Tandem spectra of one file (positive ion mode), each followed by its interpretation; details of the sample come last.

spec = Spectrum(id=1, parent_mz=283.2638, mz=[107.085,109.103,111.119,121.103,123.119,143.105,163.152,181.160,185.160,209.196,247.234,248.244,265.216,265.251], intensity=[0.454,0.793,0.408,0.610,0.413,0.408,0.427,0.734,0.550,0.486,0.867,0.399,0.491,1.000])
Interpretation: A weak lead: FA 18:1, C18H34O2, [M+H]+. Much of the strong signal is not assigned to this ion. tR 6.4 min.

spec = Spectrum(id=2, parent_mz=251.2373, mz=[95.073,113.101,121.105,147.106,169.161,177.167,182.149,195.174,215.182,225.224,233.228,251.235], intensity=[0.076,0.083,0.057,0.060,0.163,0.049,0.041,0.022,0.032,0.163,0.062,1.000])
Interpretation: Best ion formula, uncertain: C17H31O+. This scan alone may not settle the call. tR 6.4 min.

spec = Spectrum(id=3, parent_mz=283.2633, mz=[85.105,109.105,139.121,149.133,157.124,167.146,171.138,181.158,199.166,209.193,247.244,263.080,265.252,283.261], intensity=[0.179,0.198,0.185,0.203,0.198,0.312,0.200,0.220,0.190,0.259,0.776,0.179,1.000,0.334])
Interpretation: Composition C18H35O2+; not identified further. Much of the strong signal is not assigned to this ion. tR 6.4 min.

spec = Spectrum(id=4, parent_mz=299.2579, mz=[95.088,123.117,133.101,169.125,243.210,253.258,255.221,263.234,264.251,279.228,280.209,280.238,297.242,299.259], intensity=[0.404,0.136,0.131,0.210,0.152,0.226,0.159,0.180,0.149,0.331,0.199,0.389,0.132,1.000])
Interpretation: Best ion formula, uncertain: C18H35O3+. tR 6.5 min.

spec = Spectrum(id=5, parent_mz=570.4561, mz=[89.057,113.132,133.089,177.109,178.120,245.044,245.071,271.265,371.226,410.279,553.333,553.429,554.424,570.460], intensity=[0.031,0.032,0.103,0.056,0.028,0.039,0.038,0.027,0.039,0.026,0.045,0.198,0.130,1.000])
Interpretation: Best ion formula, uncertain: C29H64NO9+. Another ion of the same compound would help confirm this. tR 6.6 min.
Assigned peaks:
  570.460 C29H64NO9+ (precursor)
  554.424 C28H60NO9+ (loss of CH4)
  553.429 C29H61O9+ (loss of NH3)
  371.226 C16H35O9+
  271.265 C17H35O2+
  113.132 C8H17+

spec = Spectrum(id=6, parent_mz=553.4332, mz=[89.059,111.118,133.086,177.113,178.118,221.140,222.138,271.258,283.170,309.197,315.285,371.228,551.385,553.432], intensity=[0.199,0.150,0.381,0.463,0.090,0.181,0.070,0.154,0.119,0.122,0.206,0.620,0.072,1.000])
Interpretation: Best ion formula, uncertain: C29H61O9+. This scan alone may not settle the call. tR 6.6 min.
Candidates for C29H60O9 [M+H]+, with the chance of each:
  CCCCCCCCCCCCCOCCOCCOCCOCCOCCOCCOCCOCCO 10%
  CC(C)CCCCCCCCCCOCCOCCOCCOCCOCCOCCOCCOCCO 6%
  CCCCCCCCCCCC(C)OCCOCCOCCOCCOCCOCCOCCOCCO 3%
  not listed 81%
Assigned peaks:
  553.432 C29H61O9+ (precursor)
  371.228 C16H35O9+
  221.140 C10H21O5+
  177.113 C8H17O4+
  133.086 C6H13O3+
  111.118 C8H15+
  89.059 C4H9O2+

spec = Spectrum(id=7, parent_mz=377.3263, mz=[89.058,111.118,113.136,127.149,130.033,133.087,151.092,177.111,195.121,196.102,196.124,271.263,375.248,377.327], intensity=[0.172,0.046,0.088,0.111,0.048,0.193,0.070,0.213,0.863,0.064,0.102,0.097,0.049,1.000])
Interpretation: C21H45O5+; most likely C21H44O5 as [M+H]+. No structure assigned. Likely class: Organooxygen compounds. tR 6.6 min.
Candidates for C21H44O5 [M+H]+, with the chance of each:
  2-[2-[2-(2-tridecoxyethoxy)ethoxy]ethoxy]ethanol, CCCCCCCCCCCCCOCCOCCOCCOCCO 38%
  2-[2-[2-(2-tridecan-5-yloxyethoxy)ethoxy]ethoxy]ethanol, CCCCCCCCC(CCCC)OCCOCCOCCOCCO 6%
  2-[2-[2-(2-tridecan-6-yloxyethoxy)ethoxy]ethoxy]ethanol, CCCCCCCC(CCCCC)OCCOCCOCCOCCO 5%
  1-[2-[2-[2-(2-pentoxyethoxy)ethoxy]ethoxy]ethoxy]octane, CCCCCCCCOCCOCCOCCOCCOCCCCC 5%
  2-[2-[2-(2-tridecan-7-yloxyethoxy)ethoxy]ethoxy]ethanol, CCCCCCC(CCCCCC)OCCOCCOCCOCCO 5%
  not listed 41%
Assigned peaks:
  377.327 C21H45O5+ (precursor)
  271.263 C17H35O2+
  195.121 C8H19O5+
  127.149 C9H19+
  111.118 C8H15+

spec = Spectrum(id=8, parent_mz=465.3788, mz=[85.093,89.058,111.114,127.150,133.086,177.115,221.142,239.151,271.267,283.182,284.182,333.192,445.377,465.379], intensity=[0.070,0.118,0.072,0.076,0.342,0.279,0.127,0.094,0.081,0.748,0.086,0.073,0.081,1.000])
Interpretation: Best ion formula, uncertain: C25H53O7+. This scan alone may not settle the call. tR 6.6 min.

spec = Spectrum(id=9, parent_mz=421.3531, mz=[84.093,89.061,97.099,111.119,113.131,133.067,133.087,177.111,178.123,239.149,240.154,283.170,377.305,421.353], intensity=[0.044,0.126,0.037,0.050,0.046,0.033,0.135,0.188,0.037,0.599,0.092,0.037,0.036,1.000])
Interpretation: C23H49O6+; most likely C23H48O6 as [M+H]+. No structure assigned. This scan alone may not settle the call. tR 6.6 min.
Candidates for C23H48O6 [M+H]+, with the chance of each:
  2-[2-[2-[2-(2-tridecoxyethoxy)ethoxy]ethoxy]ethoxy]ethanol, CCCCCCCCCCCCCOCCOCCOCCOCCOCCO 30%
  CCCCCCCOCCOCCOCCOCCOCCOCCCCCC 6%
  CCCCCCCCOCCOCCOCCOCCOCCOCCCCC 5%
  CCCCCCCC(CCCCC)OCCOCCOCCOCCOCCO 3%
  CCCCCCCCC(CCCC)OCCOCCOCCOCCOCCO 3%
  not listed 53%
Assigned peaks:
  421.353 C23H49O6+ (precursor)
  239.149 C10H23O6+
  133.067 C9H9O+
  113.131 C8H17+

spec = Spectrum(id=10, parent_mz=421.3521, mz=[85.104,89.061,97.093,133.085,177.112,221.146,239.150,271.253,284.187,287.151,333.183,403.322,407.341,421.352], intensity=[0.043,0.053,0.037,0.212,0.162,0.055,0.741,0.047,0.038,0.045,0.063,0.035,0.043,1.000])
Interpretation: Best ion formula, uncertain: C23H49O6+. tR 6.6 min.
Candidates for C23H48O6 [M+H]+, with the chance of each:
  2-[2-[2-[2-(2-tridecoxyethoxy)ethoxy]ethoxy]ethoxy]ethanol, CCCCCCCCCCCCCOCCOCCOCCOCCOCCO 8%
  CCCCCCCCCC(CCC)OCCOCCOCCOCCOCCO 3%
  not listed 89%
Assigned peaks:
  421.352 C23H49O6+ (precursor)
  407.341 C22H47O6+ (loss of CH2)
  239.150 C10H23O6+

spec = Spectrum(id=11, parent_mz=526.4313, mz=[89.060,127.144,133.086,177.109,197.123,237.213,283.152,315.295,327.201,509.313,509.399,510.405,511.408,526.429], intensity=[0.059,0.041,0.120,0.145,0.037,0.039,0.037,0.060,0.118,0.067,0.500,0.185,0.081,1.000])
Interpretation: Best ion formula, uncertain: C27H60NO8+. This scan alone may not settle the call. tR 6.6 min.

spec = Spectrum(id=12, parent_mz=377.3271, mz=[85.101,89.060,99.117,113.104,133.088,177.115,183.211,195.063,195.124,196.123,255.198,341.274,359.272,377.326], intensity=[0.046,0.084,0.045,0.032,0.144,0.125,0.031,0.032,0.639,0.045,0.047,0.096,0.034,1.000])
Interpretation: C21H45O5+; most likely C21H44O5 as [M+H]+. No structure assigned. This scan alone may not settle the call. tR 6.6 min.
Candidates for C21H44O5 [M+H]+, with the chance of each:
  2-[2-[2-(2-tridecoxyethoxy)ethoxy]ethoxy]ethanol, CCCCCCCCCCCCCOCCOCCOCCOCCO 31%
  2-[2-[2-(2-tridecan-6-yloxyethoxy)ethoxy]ethoxy]ethanol, CCCCCCCC(CCCCC)OCCOCCOCCOCCO 5%
  2-[2-[2-(2-tridecan-5-yloxyethoxy)ethoxy]ethoxy]ethanol, CCCCCCCCC(CCCC)OCCOCCOCCOCCO 4%
  1-[2-[2-[2-(2-pentoxyethoxy)ethoxy]ethoxy]ethoxy]octane, CCCCCCCCOCCOCCOCCOCCOCCCCC 3%
  1-[2-[2-[2-(2-hexoxyethoxy)ethoxy]ethoxy]ethoxy]heptane, CCCCCCCOCCOCCOCCOCCOCCCCCC 3%
  not listed 54%
Assigned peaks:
  377.326 C21H45O5+ (precursor)
  195.124 C8H19O5+
  183.211 C13H27+
  99.117 C7H15+
  85.101 C6H13+

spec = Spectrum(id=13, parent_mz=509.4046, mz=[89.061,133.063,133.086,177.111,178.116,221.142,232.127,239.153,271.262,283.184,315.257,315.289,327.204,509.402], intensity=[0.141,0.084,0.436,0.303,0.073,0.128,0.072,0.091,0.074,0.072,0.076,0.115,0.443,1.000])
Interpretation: Best ion formula, uncertain: C27H57O8+. tR 6.6 min.
Candidates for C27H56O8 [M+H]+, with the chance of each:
  CCCCCCCOCCOCCOCCOCCOCCOCCOCCOCCCCCC 14%
  CCCCCCCCOCCOCCOCCOCCOCCOCCOCCOCCCCC 8%
  CCCCCCCCCCOCCOCCOCCOCCOCCOCCOCCOC(C)C 6%
  CCCCCCCCCCCCC(COCCOCCOCCOCCOCCOCCO)OC 5%
  CCCCCCCCCCCCCOCCOCCOCCOCCOCCOCCOCCO 5%
  not listed 62%
Assigned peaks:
  509.402 C27H57O8+ (precursor)
  327.204 C14H31O8+
  315.289 C19H39O3+
  271.262 C17H35O2+

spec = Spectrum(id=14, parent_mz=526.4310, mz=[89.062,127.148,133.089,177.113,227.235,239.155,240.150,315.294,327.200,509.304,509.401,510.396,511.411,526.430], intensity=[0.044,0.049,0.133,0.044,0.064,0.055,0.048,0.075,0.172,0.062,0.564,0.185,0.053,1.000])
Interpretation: Best ion formula, uncertain: C27H60NO8+. This scan alone may not settle the call. tR 6.6 min.
Assigned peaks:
  526.430 C27H60NO8+ (precursor)
  510.396 C26H56NO8+ (loss of CH4)
  509.401 C27H57O8+ (loss of NH3)
  327.200 C14H31O8+
  227.235 C15H31O+
  127.148 C9H19+

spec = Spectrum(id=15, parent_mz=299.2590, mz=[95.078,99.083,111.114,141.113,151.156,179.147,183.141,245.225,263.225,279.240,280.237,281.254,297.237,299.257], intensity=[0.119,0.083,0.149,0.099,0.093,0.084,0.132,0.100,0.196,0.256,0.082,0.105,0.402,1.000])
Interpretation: Composition C18H35O3+; not identified further. This scan alone may not settle the call. Much of the strong signal is not assigned to this ion. tR 6.7 min.

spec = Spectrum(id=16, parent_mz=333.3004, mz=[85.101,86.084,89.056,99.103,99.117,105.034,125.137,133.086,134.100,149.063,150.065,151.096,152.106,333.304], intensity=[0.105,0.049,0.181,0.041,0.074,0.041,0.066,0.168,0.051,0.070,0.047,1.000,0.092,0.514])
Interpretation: C19H41O4+; most likely C19H40O4 as [M+H]+. No structure assigned. This scan alone may not settle the call. tR 6.7 min.
Candidates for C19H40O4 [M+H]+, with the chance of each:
  2-[2-(2-tridecoxyethoxy)ethoxy]ethanol, CCCCCCCCCCCCCOCCOCCOCCO 35%
  2-[2-[2-(2-pentyloctoxy)ethoxy]ethoxy]ethanol, CCCCCCC(CCCCC)COCCOCCOCCO 3%
  2-[2-(2-tridecan-5-yloxyethoxy)ethoxy]ethanol, CCCCCCCCC(CCCC)OCCOCCOCCO 3%
  2-[2-(2-tridecan-6-yloxyethoxy)ethoxy]ethanol, CCCCCCCC(CCCCC)OCCOCCOCCO 3%
  not listed 56%
Assigned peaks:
  333.304 C19H41O4+ (precursor)
  151.096 C6H15O4+
  99.117 C7H15+
  85.101 C6H13+

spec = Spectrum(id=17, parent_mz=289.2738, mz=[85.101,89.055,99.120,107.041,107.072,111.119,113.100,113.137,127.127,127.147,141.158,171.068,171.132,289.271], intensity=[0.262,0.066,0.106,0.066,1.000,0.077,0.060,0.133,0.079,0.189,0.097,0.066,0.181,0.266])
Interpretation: C17H37O3+; most likely C17H36O3 as [M+H]+. No structure assigned. This scan alone may not settle the call. tR 6.7 min.
Assigned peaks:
  289.271 C17H37O3+ (precursor)
  127.147 C9H19+
  107.072 C4H11O3+
  85.101 C6H13+

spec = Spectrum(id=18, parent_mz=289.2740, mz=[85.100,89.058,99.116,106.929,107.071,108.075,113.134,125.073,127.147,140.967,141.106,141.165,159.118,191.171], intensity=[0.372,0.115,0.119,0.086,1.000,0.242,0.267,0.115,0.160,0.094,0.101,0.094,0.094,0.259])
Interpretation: C17H37O3+; most likely C17H36O3 as [M+H]+. No structure assigned. This scan alone may not settle the call. tR 6.7 min.
Candidates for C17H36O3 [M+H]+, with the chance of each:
  2-(2-tridecoxyethoxy)ethanol, CCCCCCCCCCCCCOCCOCCO 10%
  not listed 90%
Assigned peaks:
  141.165 C10H21+
  127.147 C9H19+
  113.134 C8H17+
  107.071 C4H11O3+
  99.116 C7H15+
  85.100 C6H13+

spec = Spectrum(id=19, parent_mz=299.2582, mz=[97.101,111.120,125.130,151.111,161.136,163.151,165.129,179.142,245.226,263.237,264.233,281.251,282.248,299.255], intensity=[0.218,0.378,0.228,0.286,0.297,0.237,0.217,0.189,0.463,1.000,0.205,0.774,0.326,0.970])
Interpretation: Composition C18H35O3+; not identified further. tR 6.7 min.

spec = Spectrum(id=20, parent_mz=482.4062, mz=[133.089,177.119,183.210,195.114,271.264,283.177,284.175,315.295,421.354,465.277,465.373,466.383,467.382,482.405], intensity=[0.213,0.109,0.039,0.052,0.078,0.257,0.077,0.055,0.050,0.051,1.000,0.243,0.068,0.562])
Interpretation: Best ion formula, uncertain: C25H56NO7+. Another ion of the same compound would help confirm this. tR 6.8 min.

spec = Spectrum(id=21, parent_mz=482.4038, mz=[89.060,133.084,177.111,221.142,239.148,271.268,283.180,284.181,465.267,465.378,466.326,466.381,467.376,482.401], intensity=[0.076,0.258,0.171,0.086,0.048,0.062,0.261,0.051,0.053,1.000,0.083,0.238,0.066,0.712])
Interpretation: Best ion formula, uncertain: C25H56NO7+. Another ion of the same compound would help confirm this. tR 6.8 min.
Assigned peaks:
  482.401 C25H56NO7+ (precursor)
  465.378 C25H53O7+ (loss of NH3)
  239.148 C10H23O6+

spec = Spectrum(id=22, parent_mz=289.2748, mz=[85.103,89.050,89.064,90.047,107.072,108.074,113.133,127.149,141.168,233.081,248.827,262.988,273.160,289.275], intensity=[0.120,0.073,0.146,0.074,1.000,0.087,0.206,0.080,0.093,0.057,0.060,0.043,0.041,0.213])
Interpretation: C17H37O3+; most likely C17H36O3 as [M+H]+. No structure assigned. This scan alone may not settle the call. tR 6.8 min.
Candidates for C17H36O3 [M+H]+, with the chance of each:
  2-(2-tridecoxyethoxy)ethanol, CCCCCCCCCCCCCOCCOCCO 10%
  not listed 90%
Assigned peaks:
  289.275 C17H37O3+ (precursor)
  127.149 C9H19+
  113.133 C8H17+
  107.072 C4H11O3+

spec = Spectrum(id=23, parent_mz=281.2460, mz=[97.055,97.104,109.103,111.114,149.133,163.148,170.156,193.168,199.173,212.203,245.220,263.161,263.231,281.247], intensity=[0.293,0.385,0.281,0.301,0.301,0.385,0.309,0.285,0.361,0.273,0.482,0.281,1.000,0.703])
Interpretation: Composition C18H33O2+; not identified further. This scan alone may not settle the call. Much of the strong signal is not assigned to this ion. tR 6.8 min.

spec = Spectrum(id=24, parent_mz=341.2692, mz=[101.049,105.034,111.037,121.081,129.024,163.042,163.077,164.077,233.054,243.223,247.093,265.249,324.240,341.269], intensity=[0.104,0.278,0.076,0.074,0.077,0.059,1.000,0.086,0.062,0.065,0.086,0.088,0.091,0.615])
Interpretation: Ranked ion formulas (unconfirmed): C20H37O4+ 0.08. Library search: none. tR 6.8 min.

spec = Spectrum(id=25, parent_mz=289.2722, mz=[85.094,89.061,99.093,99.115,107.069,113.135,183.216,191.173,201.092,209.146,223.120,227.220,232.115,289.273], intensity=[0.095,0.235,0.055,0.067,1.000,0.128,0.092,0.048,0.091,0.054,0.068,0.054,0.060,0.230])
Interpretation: C17H37O3+; most likely C17H36O3 as [M+H]+. No structure assigned. This scan alone may not settle the call. tR 6.8 min.
Candidates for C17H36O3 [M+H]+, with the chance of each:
  2-(2-tridecoxyethoxy)ethanol, CCCCCCCCCCCCCOCCOCCO 10%
  not listed 90%
Assigned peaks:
  289.273 C17H37O3+ (precursor)
  107.069 C4H11O3+

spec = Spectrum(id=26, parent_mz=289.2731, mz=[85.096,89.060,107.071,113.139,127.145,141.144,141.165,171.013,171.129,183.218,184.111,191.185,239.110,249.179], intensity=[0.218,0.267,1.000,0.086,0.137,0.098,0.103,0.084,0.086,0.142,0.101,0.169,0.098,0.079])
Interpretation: C17H37O3+; most likely C17H36O3 as [M+H]+. No structure assigned. This scan alone may not settle the call. tR 6.9 min.
Candidates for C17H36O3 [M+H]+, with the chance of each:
  2-(2-tridecoxyethoxy)ethanol, CCCCCCCCCCCCCOCCOCCO 10%
  not listed 90%
Assigned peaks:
  141.165 C10H21+
  107.071 C4H11O3+

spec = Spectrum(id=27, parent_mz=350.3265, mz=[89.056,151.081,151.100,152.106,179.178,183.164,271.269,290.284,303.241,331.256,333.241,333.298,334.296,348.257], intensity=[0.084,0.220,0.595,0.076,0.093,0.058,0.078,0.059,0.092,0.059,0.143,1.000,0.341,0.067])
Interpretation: Best ion formula, uncertain: C19H44NO4+. tR 6.9 min.
Assigned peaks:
  334.296 C18H40NO4+ (loss of CH4)
  333.298 C19H41O4+ (loss of NH3)
  179.178 C13H23+

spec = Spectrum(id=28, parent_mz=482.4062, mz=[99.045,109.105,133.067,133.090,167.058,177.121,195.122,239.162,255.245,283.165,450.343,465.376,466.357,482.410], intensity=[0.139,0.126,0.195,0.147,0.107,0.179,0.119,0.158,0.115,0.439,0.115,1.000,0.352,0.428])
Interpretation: C25H56NO7+; most likely C25H52O7 as [M+NH4]+. No structure assigned. This scan alone may not settle the call. tR 6.9 min.
Candidates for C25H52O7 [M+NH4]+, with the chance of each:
  CCCCCCCCCCCCCOCCOCCOCCOCCOCCOCCO 24%
  CC(C)CCCCCCCCCCOCCOCCOCCOCCOCCOCCO 11%
  not listed 65%
Assigned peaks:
  482.410 C25H56NO7+ (precursor)
  465.376 C25H53O7+ (loss of NH3)
  239.162 C14H23O3+
  195.122 C8H19O5+
  133.067 C9H9O+
  99.045 C5H7O2+

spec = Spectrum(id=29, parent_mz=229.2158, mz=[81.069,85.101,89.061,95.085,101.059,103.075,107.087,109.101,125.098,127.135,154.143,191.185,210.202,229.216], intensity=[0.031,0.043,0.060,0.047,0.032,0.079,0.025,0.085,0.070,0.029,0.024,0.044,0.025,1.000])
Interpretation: C14H29O2+; most likely C14H28O2 as [M+H]+. No structure assigned. tR 7.0 min.

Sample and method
Species: Homo sapiens
Instrument: maXis
Preparation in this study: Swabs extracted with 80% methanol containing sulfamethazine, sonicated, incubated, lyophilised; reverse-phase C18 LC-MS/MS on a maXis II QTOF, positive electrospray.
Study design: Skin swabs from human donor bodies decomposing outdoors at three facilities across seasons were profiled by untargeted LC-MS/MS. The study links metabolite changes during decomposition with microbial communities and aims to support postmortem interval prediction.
Sample metadata: method: reverse phase C18, positive ESI, maXis II; clinical group: deceased; material: skin swab; treatment: decomposition of donor body outdoors; extract: 80% methanol
Study: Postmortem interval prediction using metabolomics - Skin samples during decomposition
